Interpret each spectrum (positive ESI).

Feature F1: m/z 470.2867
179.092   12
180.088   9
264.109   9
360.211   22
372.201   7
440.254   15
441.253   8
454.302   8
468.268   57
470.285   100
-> Tentative composition C26H41NNaO5+. This ion alone may not settle the call. (p = 0.64). RT = 3.5 min.
Assigned peaks: 179.092 C7H15O5+; 180.088 C6H14NO5+; 360.211 C19H31NNaO4+; 470.285 C26H41NNaO5+ (precursor)

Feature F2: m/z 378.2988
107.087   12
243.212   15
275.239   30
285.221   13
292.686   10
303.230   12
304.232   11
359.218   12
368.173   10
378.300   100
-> Tentative composition C23H40NO3+. RT = 4.2 min

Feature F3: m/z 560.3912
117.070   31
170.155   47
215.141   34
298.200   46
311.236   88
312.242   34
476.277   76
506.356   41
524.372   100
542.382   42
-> Tentative composition C33H54NO6+. This scan alone may not settle the call. (p = 0.79). RT = 4.4 min.
Assigned peaks: 117.070 C9H9+; 170.155 C10H20NO+; 215.141 C15H19O+; 298.200 C16H28NO4+; 311.236 C22H31O+; 524.372 C33H50NO4+ (loss of 2 H2O); 542.382 C33H52NO5+ (loss of H2O)

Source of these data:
Sample origin: Cyanobacteria
Acquired on: maXis
Preparation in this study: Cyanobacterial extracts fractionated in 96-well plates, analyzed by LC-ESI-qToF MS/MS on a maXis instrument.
Sample: method: LC-ESI-qToF MS/MS, maXis
Data set: Cyanobacteria
Accession: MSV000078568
